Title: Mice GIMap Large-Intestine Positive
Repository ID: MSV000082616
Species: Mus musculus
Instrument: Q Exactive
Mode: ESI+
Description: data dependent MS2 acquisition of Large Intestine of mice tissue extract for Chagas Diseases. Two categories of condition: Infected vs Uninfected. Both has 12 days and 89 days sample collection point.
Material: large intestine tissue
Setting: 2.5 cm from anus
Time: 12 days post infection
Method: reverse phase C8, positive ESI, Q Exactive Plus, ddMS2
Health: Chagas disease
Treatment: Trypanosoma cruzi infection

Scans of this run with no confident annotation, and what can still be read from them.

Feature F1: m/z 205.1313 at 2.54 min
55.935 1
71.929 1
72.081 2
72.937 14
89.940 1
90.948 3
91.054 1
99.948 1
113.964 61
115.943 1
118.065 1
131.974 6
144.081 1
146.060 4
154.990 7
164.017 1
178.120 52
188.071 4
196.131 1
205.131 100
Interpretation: Tentative composition C10H18N2NaO+. A better scan would help confirm this.

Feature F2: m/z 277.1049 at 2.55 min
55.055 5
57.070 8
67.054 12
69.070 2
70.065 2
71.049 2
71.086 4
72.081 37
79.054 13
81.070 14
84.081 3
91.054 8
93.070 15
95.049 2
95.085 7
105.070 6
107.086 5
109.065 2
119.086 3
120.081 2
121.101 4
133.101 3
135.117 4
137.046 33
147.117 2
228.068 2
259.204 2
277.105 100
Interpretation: Composition C13H18NaO5+; not identified further. Another ion of the same compound would help confirm this.
Fragment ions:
55.055 C4H7+
57.070 C4H9+
67.054 C5H7+
69.070 C5H9+
71.049 C4H7O+
71.086 C5H11+
79.054 C6H7+
81.070 C6H9+
91.054 C7H7+
93.070 C7H9+
95.049 C6H7O+
95.085 C7H11+
105.070 C8H9+
107.086 C8H11+
109.065 C7H9O+
119.086 C9H11+
121.101 C9H13+
133.101 C10H13+
135.117 C10H15+
147.117 C11H15+
277.105 precursor

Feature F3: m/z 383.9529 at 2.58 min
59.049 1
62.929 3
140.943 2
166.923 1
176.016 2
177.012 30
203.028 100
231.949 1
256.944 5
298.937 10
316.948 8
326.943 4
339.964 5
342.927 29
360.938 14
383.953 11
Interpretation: Reads as inorganic or metal-containing ion.

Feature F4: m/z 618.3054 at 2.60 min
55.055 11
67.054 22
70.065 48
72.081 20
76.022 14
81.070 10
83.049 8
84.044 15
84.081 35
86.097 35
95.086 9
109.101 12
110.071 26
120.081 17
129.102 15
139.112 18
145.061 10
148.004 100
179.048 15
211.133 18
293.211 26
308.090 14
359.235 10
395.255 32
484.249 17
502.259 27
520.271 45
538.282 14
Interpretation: Fragments with one fitting formula: 145.061 C5H9N2O3+, 139.112 C9H15O+, 129.102 C6H13N2O+, 120.081 C8H10N+, 110.071 C5H8N3+, 109.101 C8H13+, 95.086 C7H11+, 86.097 C5H12N+, 84.081 C5H10N+, 84.044 C4H6NO+, 83.049 C5H7O+, 81.070 C6H9+, 72.081 C4H10N+, 70.065 C4H8N+, 67.054 C5H7+, 55.055 C4H7+. Commonly read as 120.081 (phenylalanine immonium), 110.071 (histidine immonium), 84.081 (lysine or pipecolate immonium), though other structures fit. No confident formula. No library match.

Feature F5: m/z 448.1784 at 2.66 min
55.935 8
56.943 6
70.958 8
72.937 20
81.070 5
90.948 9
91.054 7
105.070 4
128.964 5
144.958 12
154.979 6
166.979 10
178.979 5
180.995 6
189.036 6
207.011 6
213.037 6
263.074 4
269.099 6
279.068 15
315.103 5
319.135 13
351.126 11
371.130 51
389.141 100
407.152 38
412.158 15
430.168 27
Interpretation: Mass differences fit H2O to 430.168, 2 H2O to 412.158, C5H7NO3 to 319.135. Fragments with one fitting formula: 91.054 C7H7+, 81.070 C6H9+. No confident formula. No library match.

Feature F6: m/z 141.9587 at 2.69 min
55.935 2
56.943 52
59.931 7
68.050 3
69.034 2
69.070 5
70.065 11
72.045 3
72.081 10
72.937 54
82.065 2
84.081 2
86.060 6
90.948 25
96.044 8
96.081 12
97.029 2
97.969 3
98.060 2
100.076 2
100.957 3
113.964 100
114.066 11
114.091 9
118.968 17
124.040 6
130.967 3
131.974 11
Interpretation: Reads as iron adduct ion (FeC3H4NO2+).

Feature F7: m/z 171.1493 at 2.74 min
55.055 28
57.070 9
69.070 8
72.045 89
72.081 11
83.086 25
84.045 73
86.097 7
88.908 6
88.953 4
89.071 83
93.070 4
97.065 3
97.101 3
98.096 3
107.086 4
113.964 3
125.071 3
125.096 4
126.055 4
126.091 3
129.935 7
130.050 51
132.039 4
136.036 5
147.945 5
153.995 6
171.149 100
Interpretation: C9H19N2O+; most likely C9H18N2O as [M+H]+. No structure assigned.
Ranked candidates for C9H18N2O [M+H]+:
3-Cyclohexyl-1,1-dimethylurea, CN(C)C(=O)NC1CCCCC1: 0.45
not listed: 0.55
Fragment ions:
55.055 C4H7+
57.070 C4H9+
69.070 C5H9+
72.045 C3H6NO+ loss of C6H13N
72.081 C4H10N+ loss of C5H9NO
83.086 C6H11+ loss of C3H8N2O
84.045 C4H6NO+ loss of C5H13N
86.097 C5H12N+ loss of C4H7NO
89.071 C3H9N2O+ loss of C6H10
93.070 C7H9+ loss of C2H10N2O
107.086 C8H11+ loss of CH8N2O
125.096 C8H13O+ loss of CH6N2
171.149 precursor

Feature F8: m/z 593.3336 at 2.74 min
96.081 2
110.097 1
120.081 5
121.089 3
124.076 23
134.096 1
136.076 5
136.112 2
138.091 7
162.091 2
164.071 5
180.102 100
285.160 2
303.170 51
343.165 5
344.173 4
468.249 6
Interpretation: Likely Urobilinogen, CCC1=C(C)C(Cc2[nH]c(Cc3[nH]c(CC4NC(=O)C(C)=C4CC)c(C)c3CCC(=O)O)c(CCC(=O)O)c2C)NC1=O (C33H44N4O6, [M+H]+). Likely class: Tetrapyrroles and derivatives.
Ranked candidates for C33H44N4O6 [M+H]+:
Urobilinogen, CCC1=C(C)C(Cc2[nH]c(Cc3[nH]c(CC4NC(=O)C(C)=C4CC)c(C)c3CCC(=O)O)c(CCC(=O)O)c2C)NC1=O: 0.71
CCC1=C(C)C(Cc2[nH]c(Cc3[nH]c(CC4NC(=O)C(CC)=C4C)c(C)c3CCC(=O)O)c(CCC(=O)O)c2C)NC1=O: 0.06
not listed: 0.23
Fragment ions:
120.081 C8H10N+
124.076 C7H10NO+
136.076 C8H10NO+
138.091 C8H12NO+
164.071 C9H10NO2+
180.102 C10H14NO2+
303.170 C17H23N2O3+
343.165 C19H23N2O4+
468.249 C26H34N3O5+

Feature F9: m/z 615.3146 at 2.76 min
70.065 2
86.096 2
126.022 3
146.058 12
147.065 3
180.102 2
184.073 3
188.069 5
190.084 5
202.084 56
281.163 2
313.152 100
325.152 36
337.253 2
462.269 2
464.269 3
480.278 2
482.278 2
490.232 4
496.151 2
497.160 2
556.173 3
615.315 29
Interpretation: Likely Urobilinogen, CCC1=C(C)C(Cc2[nH]c(Cc3[nH]c(CC4NC(=O)C(C)=C4CC)c(C)c3CCC(=O)O)c(CCC(=O)O)c2C)NC1=O (C33H44N4O6, [M+Na]+). Likely class: Tetrapyrroles and derivatives.
Ranked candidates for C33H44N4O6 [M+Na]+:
Urobilinogen, CCC1=C(C)C(Cc2[nH]c(Cc3[nH]c(CC4NC(=O)C(C)=C4CC)c(C)c3CCC(=O)O)c(CCC(=O)O)c2C)NC1=O: 0.73
CCC1=C(C)C(Cc2[nH]c(Cc3[nH]c(CC4NC(=O)C(CC)=C4C)c(C)c3CCC(=O)O)c(CCC(=O)O)c2C)NC1=O: 0.08
not listed: 0.19
Fragment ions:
146.058 C7H9NNaO+
188.069 C9H11NNaO2+
190.084 C9H13NNaO2+
202.084 C10H13NNaO2+
313.152 C16H22N2NaO3+
325.152 C17H22N2NaO3+
615.315 precursor

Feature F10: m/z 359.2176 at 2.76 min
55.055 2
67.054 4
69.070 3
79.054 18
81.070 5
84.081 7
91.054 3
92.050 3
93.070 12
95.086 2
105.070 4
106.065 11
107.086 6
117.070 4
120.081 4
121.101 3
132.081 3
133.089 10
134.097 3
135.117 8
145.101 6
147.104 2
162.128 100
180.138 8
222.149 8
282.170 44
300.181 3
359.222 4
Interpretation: Tentative composition C17H31N2O6+. A better scan would help confirm this.
Fragment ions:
79.054 C6H7+
81.070 C6H9+
84.081 C5H10N+
93.070 C7H9+
106.065 C7H8N+
107.086 C8H11+
120.081 C8H10N+
133.089 C9H11N+•
135.117 C10H15+
145.101 C11H13+
162.128 C11H16N+
180.138 C11H18NO+
222.149 C13H20NO2+
282.170 C15H24NO4+ loss of C2H7NO2
359.222 precursor

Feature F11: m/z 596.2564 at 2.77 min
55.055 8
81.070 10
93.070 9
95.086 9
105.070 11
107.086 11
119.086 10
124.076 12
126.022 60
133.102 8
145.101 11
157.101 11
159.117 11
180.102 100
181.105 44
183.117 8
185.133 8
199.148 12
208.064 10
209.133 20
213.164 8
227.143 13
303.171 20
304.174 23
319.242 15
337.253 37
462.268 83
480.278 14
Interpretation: [M+H]+ of C26H45NO10S2; a weak lead is 3-Sulfocholyltaurine, CC(CCC(=O)NCCS(=O)(=O)O)C1CCC2C3C(O)CC4CC(OS(=O)(=O)O)CCC4(C)C3CC(O)C12C or something close to it. Likely class: Steroids and steroid derivatives.
Ranked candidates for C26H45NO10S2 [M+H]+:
3-Sulfocholyltaurine, CC(CCC(=O)NCCS(=O)(=O)O)C1CCC2C3C(O)CC4CC(OS(=O)(=O)O)CCC4(C)C3CC(O)C12C: 0.16
CC(CCC(=O)NCCS(=O)(=O)O)C1CCC2C3C(OS(=O)(=O)O)CC4CC(O)CCC4(C)C3CC(O)C12C: 0.10
CC(CCC(=O)NCCS(=O)(=O)O)C1CCC2C3C(OS(=O)(=O)O)C(O)C4CC(O)CCC4(C)C3CCC12C: 0.04
not listed: 0.70
Fragment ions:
55.055 C4H7+
81.070 C6H9+
93.070 C7H9+
95.086 C7H11+
105.070 C8H9+
107.086 C8H11+
119.086 C9H11+
124.076 C7H10NO+
126.022 C2H8NO3S+
133.102 C10H13+
145.101 C11H13+
157.101 C12H13+
159.117 C12H15+
180.102 C10H14NO2+
183.117 C14H15+
185.133 C14H17+
199.148 C15H19+
208.064 C7H14NO4S+
209.133 C16H17+
213.164 C16H21+
227.143 C16H19O+
304.174 C18H26NOS+
319.242 C24H31+
337.253 C24H33O+

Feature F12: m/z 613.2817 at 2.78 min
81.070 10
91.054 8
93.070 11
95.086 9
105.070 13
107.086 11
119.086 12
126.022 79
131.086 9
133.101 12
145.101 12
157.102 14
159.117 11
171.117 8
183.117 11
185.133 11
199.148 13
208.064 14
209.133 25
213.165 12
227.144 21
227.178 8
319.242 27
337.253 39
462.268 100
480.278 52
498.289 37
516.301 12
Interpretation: Composition C26H49N2O10S2+; not identified further. Likely class: Steroids and steroid derivatives.
Fragment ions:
81.070 C6H9+
91.054 C7H7+
93.070 C7H9+
95.086 C7H11+
105.070 C8H9+
107.086 C8H11+
119.086 C9H11+
126.022 C2H8NO3S+
131.086 C10H11+
133.101 C10H13+
145.101 C11H13+
157.102 C12H13+
159.117 C12H15+
171.117 C13H15+
183.117 C14H15+
185.133 C14H17+
199.148 C15H19+
208.064 C7H14NO4S+
213.165 C16H21+
227.144 C16H19O+
516.301 C26H46NO7S+ loss of H3NO3S

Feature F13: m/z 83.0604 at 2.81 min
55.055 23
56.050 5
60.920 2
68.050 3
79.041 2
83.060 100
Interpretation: C4H7N2+; most likely C4H6N2 as [M+H]+. No structure assigned.

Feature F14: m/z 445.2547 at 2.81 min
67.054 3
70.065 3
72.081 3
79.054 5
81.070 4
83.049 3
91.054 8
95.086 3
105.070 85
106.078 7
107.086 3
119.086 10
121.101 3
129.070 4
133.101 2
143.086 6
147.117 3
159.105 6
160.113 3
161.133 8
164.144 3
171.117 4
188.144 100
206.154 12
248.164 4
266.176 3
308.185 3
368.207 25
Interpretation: Formula candidates: C21H37N2O8+ 0.53. If C21H37N2O8+: main product ions: 368.207 C19H30NO6+, 248.164 C15H22NO2+, 206.154 C13H20NO+, 188.144 C13H18N+, 161.133 C12H17+, 143.086 C11H11+, 119.086 C9H11+, 105.070 C8H9+, 91.054 C7H7+, 79.054 C6H7+. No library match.

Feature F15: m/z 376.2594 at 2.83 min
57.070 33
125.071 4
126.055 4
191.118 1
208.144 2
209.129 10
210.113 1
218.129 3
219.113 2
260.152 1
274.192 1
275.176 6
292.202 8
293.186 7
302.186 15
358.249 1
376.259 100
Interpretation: Likely CC(C)(C)C(=O)Nc1cc(NC(=O)C(C)(C)C)cc(NC(=O)C(C)(C)C)c1 (C21H33N3O3, [M+H]+). Likely class: Benzene and substituted derivatives.
Ranked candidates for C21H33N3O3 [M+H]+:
CC(C)(C)C(=O)Nc1cc(NC(=O)C(C)(C)C)cc(NC(=O)C(C)(C)C)c1: 0.75
not listed: 0.25
Fragment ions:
57.070 C4H9+ (*C(C)(C)C)
125.071 C6H9N2O+
126.055 C6H8NO2+
208.144 C11H18N3O+
209.129 C11H17N2O2+
218.129 C12H16N3O+
219.113 C12H15N2O2+
275.176 C16H23N2O2+ (*c1cc(NC(=O)C(C)(C)C)cc(NC(=O)C(C)(C)C)c1)
292.202 C16H26N3O2+ (*Nc1cc(NC(=O)C(C)(C)C)cc(NC(=O)C(C)(C)C)c1)
293.186 C16H25N2O3+ loss of C5H9N
302.186 C17H24N3O2+ loss of C4H10O
376.259 precursor

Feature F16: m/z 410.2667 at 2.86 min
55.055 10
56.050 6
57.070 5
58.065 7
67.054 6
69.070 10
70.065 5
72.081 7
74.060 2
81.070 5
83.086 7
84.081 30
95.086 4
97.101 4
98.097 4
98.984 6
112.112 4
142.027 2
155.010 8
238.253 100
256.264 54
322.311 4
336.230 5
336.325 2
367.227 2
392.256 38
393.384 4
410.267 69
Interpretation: Probably LPE O-14:1, C19H40NO6P, as [M+H]+.
Fragment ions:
55.055 C4H7+
56.050 C3H6N+
57.070 C4H9+
58.065 C3H8N+
67.054 C5H7+
69.070 C5H9+
70.065 C4H8N+
72.081 C4H10N+
81.070 C6H9+
83.086 C6H11+
84.081 C5H10N+
95.086 C7H11+
97.101 C7H13+
98.984 H4O4P+
112.112 C7H14N+
155.010 C3H8O5P+
238.253 C16H32N+
256.264 C16H34NO+
336.230 C16H35NO4P+ loss of C3H6O2
392.256 C19H39NO5P+ loss of H2O
410.267 precursor

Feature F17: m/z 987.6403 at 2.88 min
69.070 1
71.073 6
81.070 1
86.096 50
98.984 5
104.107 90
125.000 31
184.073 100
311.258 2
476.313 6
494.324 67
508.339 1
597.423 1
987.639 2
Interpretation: Tentative composition C48H97N2O14P2+. Likely class: Glycerophospholipids.
Fragment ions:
86.096 C5H12N+
98.984 H4O4P+
104.107 C5H14NO+
125.000 C2H6O4P+
184.073 C5H15NO4P+
476.313 C24H47NO6P+
494.324 C24H49NO7P+
987.639 precursor

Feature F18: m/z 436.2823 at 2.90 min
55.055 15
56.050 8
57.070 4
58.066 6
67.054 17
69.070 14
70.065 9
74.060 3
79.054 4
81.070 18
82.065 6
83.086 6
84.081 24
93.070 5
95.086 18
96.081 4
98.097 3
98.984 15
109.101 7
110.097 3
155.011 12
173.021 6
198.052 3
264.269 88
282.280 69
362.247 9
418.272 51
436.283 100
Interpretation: Probably LPE O-16:2, C21H42NO6P, as [M+H]+.
Fragment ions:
55.055 C4H7+
56.050 C3H6N+
57.070 C4H9+
58.066 C3H8N+
67.054 C5H7+
69.070 C5H9+
70.065 C4H8N+
79.054 C6H7+
81.070 C6H9+
82.065 C5H8N+
83.086 C6H11+
84.081 C5H10N+
93.070 C7H9+
95.086 C7H11+
96.081 C6H10N+
98.984 H4O4P+
109.101 C8H13+
155.011 C3H8O5P+
173.021 C3H10O6P+
264.269 C18H34N+
282.280 C18H36NO+
362.247 C18H37NO4P+ loss of C3H6O2
418.272 C21H41NO5P+ loss of H2O
436.283 precursor

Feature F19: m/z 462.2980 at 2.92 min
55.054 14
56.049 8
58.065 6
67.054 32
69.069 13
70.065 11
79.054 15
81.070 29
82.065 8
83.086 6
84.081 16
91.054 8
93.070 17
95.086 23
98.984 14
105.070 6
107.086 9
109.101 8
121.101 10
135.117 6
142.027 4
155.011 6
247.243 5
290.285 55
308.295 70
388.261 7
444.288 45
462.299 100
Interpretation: Probably LPE O-18:3, C23H44NO6P, as [M+H]+.
Fragment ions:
55.054 C4H7+
56.049 C3H6N+
58.065 C3H8N+
67.054 C5H7+
69.069 C5H9+
70.065 C4H8N+
79.054 C6H7+
81.070 C6H9+
82.065 C5H8N+
83.086 C6H11+
84.081 C5H10N+
91.054 C7H7+
93.070 C7H9+
95.086 C7H11+
98.984 H4O4P+
105.070 C8H9+
107.086 C8H11+
109.101 C8H13+
121.101 C9H13+
135.117 C10H15+
142.027 C2H9NO4P+
155.011 C3H8O5P+
247.243 C18H31+
290.285 C20H36N+
308.295 C20H38NO+
388.261 C20H39NO4P+ loss of C3H6O2
444.288 C23H43NO5P+ loss of H2O
462.299 precursor
